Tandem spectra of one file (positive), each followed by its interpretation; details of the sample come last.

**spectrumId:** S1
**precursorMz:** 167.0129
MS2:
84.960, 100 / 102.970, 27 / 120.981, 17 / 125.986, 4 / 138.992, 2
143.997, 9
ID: Reads as inorganic or metal-containing ion. Confidence 0.80. RT = 6.2 min

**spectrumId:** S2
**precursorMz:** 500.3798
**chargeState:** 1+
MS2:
99.080, 5 C6H11O+ / 101.096, 4 / 115.075, 13 C6H11O2+ / 117.091, 100 C6H13O2+ / 175.133, 44 C9H19O3+
233.174, 11 C12H25O4+ / 251.185, 3 / 291.218, 3 / 309.226, 4 / 483.352, 6 C24H51O9+ (loss of NH3)
ID: Likely PPG (8), CC(O)COC(C)COC(C)COC(C)COC(C)COC(C)COC(C)COC(C)CO (C24H50O9, [M+NH4]+). Class: Organooxygen compounds. Confidence 0.77. RT = 7.8 min.
Possible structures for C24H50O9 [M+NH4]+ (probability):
  PPG (8), CC(O)COC(C)COC(C)COC(C)COC(C)COC(C)COC(C)COC(C)CO (0.77)
  OCCCOCCCOCCCOCCCOCCCOCCCOCCCOCCCO (0.05)
  CC(O)COC(C)COC(C)COC(C)COCC(C)OCC(C)OCC(C)OCC(C)O (0.04)
  none of these (0.14)

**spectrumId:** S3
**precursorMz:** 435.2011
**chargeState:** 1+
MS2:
107.086, 58 C8H11+ / 311.163, 59 / 329.175, 56 C20H25O4+ / 353.175, 82 C22H25O4+ (loss of CH6O4) / 371.146, 70
371.188, 80 / 389.196, 66 C22H29O6+ (loss of CH2O2) / 399.183, 71 / 417.152, 77 / 417.199, 100
ID: Best ion formula, uncertain: C23H31O8+. Confidence 0.84. RT = 6.2 min

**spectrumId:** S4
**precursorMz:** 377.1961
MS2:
171.117, 49 C13H15+ / 257.155, 50 / 313.144, 88 C19H21O4+ (loss of C2H8O2) / 313.180, 54 C20H25O3+ (loss of CH2O2 + H2O) / 331.154, 94 C19H23O5+ (loss of C2H6O)
331.191, 59 C20H27O4+ (loss of CH2O2) / 341.174, 57 / 359.148, 83 / 359.187, 100 / 377.198, 94 precursor
ID: Ion C21H29O6+, likely [M+H]+ of C21H28O6; structure open. Confidence 0.87. RT = 6.7 min

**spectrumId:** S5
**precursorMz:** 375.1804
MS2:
157.102, 22 C12H13+ / 269.153, 26 / 311.127, 22 C19H19O4+ (loss of C2H8O2) / 311.165, 48 C20H23O3+ (loss of CH2O2 + H2O) / 329.144, 33
329.170, 31 / 339.160, 26 / 357.133, 42 / 357.171, 60 / 375.181, 100 precursor
ID: Composition C21H27O6+; not identified further. Confidence 1.00. RT = 6.4 min.
Possible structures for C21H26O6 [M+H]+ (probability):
  CC(C)C12OC1C1OC13C1(C)CCC4=C(COC4=O)C1CC1(C)OC13C2O (0.07)
  CC(C)C12OC1C1OC13C1(OC1CC1(C)C4=C(CCC13C)C(=O)OC4)C2O (0.06)
  CC1OC(=O)C2=C1C1CC3OC34C(O)C3(C(C)C)OC3C3OC34C1(C)CC2 (0.05)
  CC1CCC2=C(COC2=O)C2CC3OC34C(O)C3(C(C)C)OC3C3OC34C12 (0.05)
  CC(C)C12OC1C1OC13C1(C)CCC4=C(COC4=O)C1C1CC3(O1)C2(C)O (0.05)
  none of these (0.72)

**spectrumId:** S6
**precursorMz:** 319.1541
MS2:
159.117, 21 C12H15+ / 171.117, 23 C13H15+ / 185.132, 25 C14H17+ / 213.128, 26 C15H17O+ / 255.138, 29 C17H19O2+ (loss of CH2O2 + H2O)
273.151, 35 / 273.181, 25 / 301.144, 47 C18H21O4+ (loss of H2O) / 301.180, 36 / 319.154, 100 precursor
ID: Ion C18H23O5+, likely [M+H]+ of C18H22O5; structure open. Confidence 0.86. RT = 7.3 min

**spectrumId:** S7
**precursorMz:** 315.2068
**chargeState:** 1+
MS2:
200.130, 6 C13H16N2+• / 227.156, 7 / 241.171, 4 / 242.178, 11 C16H22N2+• / 244.119, 2
259.145, 19 C15H19N2O2+ (loss of C4H8) / 269.154, 3 C18H21O2+ (loss of CH6N2) / 297.149, 2 / 300.183, 14 C18H24N2O2+• / 315.207, 100 precursor
ID: Best ion formula, uncertain: C19H27N2O2+. Confidence 0.52. RT = 7.3 min

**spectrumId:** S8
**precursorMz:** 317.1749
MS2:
157.101, 22 C12H13+ / 183.117, 29 C14H15+ / 225.127, 26 C16H17O+ (loss of C3H8O3) / 243.138, 24 C16H19O2+ (loss of C3H6O2) / 257.154, 29 C17H21O2+ (loss of C2H4O2)
271.133, 25 C17H19O3+ (loss of C2H6O) / 271.169, 73 C18H23O2+ (loss of CH2O2) / 299.128, 31 / 299.165, 56 C19H23O3+ (loss of H2O) / 317.175, 100 precursor
ID: Ion C19H25O4+, likely [M+H]+ of C19H24O4; structure open. Confidence 0.73. RT = 7.3 min

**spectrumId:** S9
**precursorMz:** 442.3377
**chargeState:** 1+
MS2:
99.081, 4 C6H11O+ / 115.075, 7 C6H11O2+ / 117.091, 100 C6H13O2+ / 175.133, 37 C9H19O3+ / 233.175, 12 C12H25O4+
361.164, 6 / 379.174, 4 / 389.196, 7 / 407.209, 6 / 425.310, 11 C21H45O8+ (loss of NH3)
ID: Likely PPG (7), CC(O)COC(C)COC(C)COC(C)COC(C)COC(C)COC(C)CO (C21H44O8, [M+NH4]+). Class: Organooxygen compounds. Confidence 0.72. RT = 7.0 min.
Possible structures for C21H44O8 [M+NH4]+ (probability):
  PPG (7), CC(O)COC(C)COC(C)COC(C)COC(C)COC(C)COC(C)CO (0.72)
  CC(O)COCC(C)OCC(C)OCC(C)OCC(C)OCC(C)OCC(C)O (0.04)
  none of these (0.24)

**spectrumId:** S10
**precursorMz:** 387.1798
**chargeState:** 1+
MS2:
95.086, 41 C7H11+ / 265.158, 43 C19H21O+ / 269.153, 51 C18H21O2+ / 297.186, 43 / 311.165, 48 C20H23O3+ (loss of C2H4O3)
325.180, 65 C21H25O3+ (loss of CH2O3) / 329.176, 37 C20H25O4+ (loss of C2H2O2) / 343.194, 39 / 353.177, 59 / 371.186, 100
ID: Best ion formula, uncertain: C22H27O6+. Confidence 0.74. RT = 7.7 min

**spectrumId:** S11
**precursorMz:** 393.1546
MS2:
283.170, 34 / 301.144, 33 C18H21O4+ (loss of C2H4O4) / 311.165, 34 / 329.139, 47 C19H21O5+ (loss of CH2O2 + H2O) / 329.176, 51
347.149, 34 C19H23O6+ (loss of CH2O2) / 357.170, 41 / 375.144, 58 C20H23O7+ (loss of H2O) / 375.183, 55 / 393.152, 100 precursor
ID: Ion C20H25O8+, likely [M+H]+ of C20H24O8; structure open. Confidence 0.89. RT = 6.3 min

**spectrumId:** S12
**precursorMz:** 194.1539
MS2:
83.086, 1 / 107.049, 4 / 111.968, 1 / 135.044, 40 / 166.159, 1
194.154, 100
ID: Best ion formula, uncertain: C12H20NO+. RT = 8.1 min

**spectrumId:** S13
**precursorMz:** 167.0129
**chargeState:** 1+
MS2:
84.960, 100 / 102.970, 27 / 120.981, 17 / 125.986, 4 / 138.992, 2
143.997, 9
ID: Reads as inorganic or metal-containing ion. Confidence 0.80. RT = 6.6 min

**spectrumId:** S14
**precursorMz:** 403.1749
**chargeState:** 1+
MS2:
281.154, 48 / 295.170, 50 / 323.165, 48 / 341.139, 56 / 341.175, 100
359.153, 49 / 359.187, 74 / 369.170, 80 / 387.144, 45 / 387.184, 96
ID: Reads as metal adduct ion. Confidence 0.76. RT = 6.2 min

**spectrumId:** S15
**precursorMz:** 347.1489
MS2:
157.101, 27 C12H13+ / 241.123, 27 C16H17O2+ / 255.138, 34 C17H19O2+ (loss of C2H4O4) / 283.133, 33 C18H19O3+ (loss of CH2O2 + H2O) / 283.169, 30
301.144, 41 C18H21O4+ (loss of CH2O2) / 301.180, 31 / 329.138, 43 C19H21O5+ (loss of H2O) / 329.176, 43 / 347.148, 100 precursor
ID: Ion C19H23O6+, likely [M+H]+ of C19H22O6; structure open. Confidence 0.78. RT = 6.2 min.
Possible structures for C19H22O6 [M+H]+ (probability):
  Gibberellic acid, C=C1CC23CC1(O)CCC2C12C=CC(O)C(C)(C(=O)O1)C2C3C(=O)O (0.17)
  Ponalactone A, CC(C)C1OC(=O)C=C2C1=CC1OC(=O)C3(C)C(O)C4OC4C2(C)C13 (0.06)
  none of these (0.77)

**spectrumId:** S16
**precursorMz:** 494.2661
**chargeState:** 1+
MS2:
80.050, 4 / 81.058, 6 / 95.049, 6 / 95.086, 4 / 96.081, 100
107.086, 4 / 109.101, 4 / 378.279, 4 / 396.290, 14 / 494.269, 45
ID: Precursor loses H3PO4 to 396.290. Small ions: 96.081 C6H10N+, 95.049 C6H7O+. Formula: undetermined. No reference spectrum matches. RT = 7.8 min

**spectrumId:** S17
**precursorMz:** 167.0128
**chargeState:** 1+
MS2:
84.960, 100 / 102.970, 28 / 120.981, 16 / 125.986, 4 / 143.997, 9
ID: Reads as inorganic or metal-containing ion. Confidence 0.80. RT = 7.4 min

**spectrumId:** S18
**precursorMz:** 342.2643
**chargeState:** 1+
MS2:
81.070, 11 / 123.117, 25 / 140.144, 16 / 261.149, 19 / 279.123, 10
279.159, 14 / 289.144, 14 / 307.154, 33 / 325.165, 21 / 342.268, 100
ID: Small ions: 140.144 C9H18N+, 123.117 C9H15+, 81.070 C6H9+. Formula: undetermined. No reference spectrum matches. RT = 6.4 min

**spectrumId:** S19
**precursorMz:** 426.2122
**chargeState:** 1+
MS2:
299.165, 26 C19H23O3+ / 327.159, 47 C20H23O4+ (loss of CH9NO4) / 345.133, 27 C19H21O6+ (loss of C2H11NO2) / 345.170, 79 C20H25O5+ (loss of CH7NO3) / 363.143, 27 C19H23O7+ (loss of C2H9NO)
363.183, 36 / 373.165, 67 C21H25O6+ (loss of 2 H2O + NH3) / 391.138, 43 / 391.179, 100 / 409.192, 64
ID: Ion C21H32NO8+, likely [M+NH4]+ of C21H28O8; structure open. Confidence 0.94. RT = 6.2 min

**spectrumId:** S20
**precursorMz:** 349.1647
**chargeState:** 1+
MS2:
243.138, 33 C16H19O2+ / 257.154, 41 C17H21O2+ (loss of C2H4O4) / 285.149, 58 C18H21O3+ (loss of CH2O2 + H2O) / 285.185, 48 / 303.160, 54 C18H23O4+ (loss of CH2O2)
313.143, 38 C19H21O4+ (loss of 2 H2O) / 313.180, 35 / 331.154, 74 C19H23O5+ (loss of H2O) / 331.191, 60 / 349.163, 100 precursor
ID: Ion C19H25O6+, likely [M+H]+ of C19H24O6; structure open. Confidence 0.88. RT = 7.5 min

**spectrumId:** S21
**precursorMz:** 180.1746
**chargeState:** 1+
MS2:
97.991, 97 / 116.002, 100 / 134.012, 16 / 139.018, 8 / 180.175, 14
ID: Composition C12H22N+; not identified further. This scan alone may not settle the call. Some main peaks are unassigned, so the spectrum may be mixed. RT = 7.4 min

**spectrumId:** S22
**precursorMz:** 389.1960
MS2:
283.169, 20 C19H23O2+ / 297.149, 24 C19H21O3+ (loss of C3H8O3) / 311.165, 23 C20H23O3+ (loss of C2H6O3) / 325.143, 23 C20H21O4+ (loss of C2H8O2) / 325.181, 41 C21H25O3+ (loss of CH2O2 + H2O)
329.176, 28 / 343.154, 23 C20H23O5+ (loss of C2H6O) / 371.145, 35 / 371.188, 35 / 389.197, 100 precursor
ID: Ion C22H29O6+, likely [M+H]+ of C22H28O6; structure open. Confidence 0.74. RT = 6.9 min

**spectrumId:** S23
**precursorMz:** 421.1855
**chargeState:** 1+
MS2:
119.086, 20 C9H11+ / 297.148, 19 C19H21O3+ / 329.175, 20 C20H25O4+ (loss of C2H4O4) / 339.160, 24 C21H23O4+ (loss of CH6O4) / 357.169, 31 C21H25O5+ (loss of CH2O2 + H2O)
357.207, 20 / 385.164, 26 C22H25O6+ (loss of 2 H2O) / 385.202, 21 / 403.174, 47 / 421.187, 100 precursor
ID: Ion C22H29O8+, likely [M+H]+ of C22H28O8; structure open. Confidence 0.85. RT = 7.1 min.
Possible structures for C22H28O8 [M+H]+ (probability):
  CC1CC12C(=O)C1=C(C(=O)C2O)C2(C)CCCC(C)(CC(=O)O)C2C(O)C1OC=O (0.10)
  none of these (0.90)

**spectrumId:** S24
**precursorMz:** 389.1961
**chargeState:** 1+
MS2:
107.086, 16 C8H11+ / 157.101, 17 C12H13+ / 297.149, 18 C19H21O3+ (loss of C3H8O3) / 311.163, 17 / 325.180, 29 C21H25O3+ (loss of CH2O2 + H2O)
343.191, 21 C21H27O4+ (loss of CH2O2) / 353.176, 24 C22H25O4+ (loss of 2 H2O) / 371.147, 15 / 371.183, 37 / 389.196, 100 precursor
ID: Composition C22H29O6+; not identified further. Confidence 0.99. RT = 7.8 min

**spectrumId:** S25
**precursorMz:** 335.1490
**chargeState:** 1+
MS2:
135.117, 51 C10H15+ / 243.138, 40 C16H19O2+ (loss of C2H4O4) / 271.133, 51 C17H19O3+ (loss of CH2O2 + H2O) / 271.169, 64 / 289.144, 55 C17H21O4+ (loss of CH2O2)
289.180, 47 / 299.165, 43 / 317.138, 48 C18H21O5+ (loss of H2O) / 317.175, 100 / 335.148, 75 precursor
ID: Composition C18H23O6+; not identified further. Confidence 0.99. RT = 7.0 min

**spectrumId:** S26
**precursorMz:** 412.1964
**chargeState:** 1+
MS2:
285.149, 23 C18H21O3+ / 303.159, 24 C18H23O4+ / 313.144, 34 C19H21O4+ (loss of CH9NO4) / 317.139, 29 C18H21O5+ (loss of C2H9NO3) / 331.154, 56 C19H23O5+ (loss of CH7NO3)
335.150, 26 C18H23O6+ (loss of C2H7NO2) / 349.165, 44 C19H25O6+ (loss of CH5NO2) / 359.149, 45 C20H23O6+ (loss of 2 H2O + NH3) / 377.158, 100 / 395.170, 62 C20H27O8+ (loss of NH3)
ID: Ion C20H30NO8+, likely [M+NH4]+ of C20H26O8; structure open. Confidence 0.97. RT = 6.4 min

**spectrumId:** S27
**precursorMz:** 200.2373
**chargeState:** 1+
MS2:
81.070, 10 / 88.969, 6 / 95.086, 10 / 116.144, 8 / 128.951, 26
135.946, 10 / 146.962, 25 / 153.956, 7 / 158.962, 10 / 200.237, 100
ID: Best ion formula, uncertain: C13H30N+. The call may need more than this one scan. RT = 7.8 min

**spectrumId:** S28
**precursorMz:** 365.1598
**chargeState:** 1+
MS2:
241.123, 46 C16H17O2+ / 273.149, 45 C17H21O3+ (loss of C2H4O4) / 301.144, 71 C18H21O4+ (loss of CH2O2 + H2O) / 301.180, 65 / 305.139, 50 C17H21O5+ (loss of C2H4O2)
319.154, 64 C18H23O5+ (loss of CH2O2) / 329.176, 52 / 347.149, 77 C19H23O6+ (loss of H2O) / 347.186, 68 / 365.159, 100 precursor
ID: Ion C19H25O7+, likely [M+H]+ of C19H24O7; structure open. Confidence 0.87. RT = 6.7 min

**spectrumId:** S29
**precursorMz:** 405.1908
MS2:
225.129, 22 / 281.155, 23 C19H21O2+ / 299.165, 25 C19H23O3+ / 323.165, 24 C21H23O3+ (loss of CH6O4) / 341.175, 44 C21H25O4+ (loss of CH2O2 + H2O)
359.148, 26 / 359.187, 24 / 369.171, 38 / 387.182, 59 / 405.192, 100 precursor
ID: Ion C22H29O7+, likely [M+H]+ of C22H28O7; structure open. Confidence 0.83. RT = 6.5 min

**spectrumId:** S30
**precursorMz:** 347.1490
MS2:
241.122, 25 C16H17O2+ / 255.139, 22 C17H19O2+ (loss of C2H4O4) / 283.133, 27 C18H19O3+ (loss of CH2O2 + H2O) / 283.170, 40 / 301.143, 34 C18H21O4+ (loss of CH2O2)
301.180, 37 / 311.164, 21 / 329.139, 29 C19H21O5+ (loss of H2O) / 329.176, 51 / 347.148, 100 precursor
ID: Ion C19H23O6+, likely [M+H]+ of C19H22O6; structure open. Confidence 0.92. RT = 7.0 min

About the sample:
Source given for the study: environmental samples
Instrument: Q Exactive
Sample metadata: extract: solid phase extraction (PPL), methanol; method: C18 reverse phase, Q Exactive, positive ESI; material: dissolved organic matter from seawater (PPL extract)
Title: Lab ETNP 2017 and 2018
Keywords: DOM, marine metabolomes
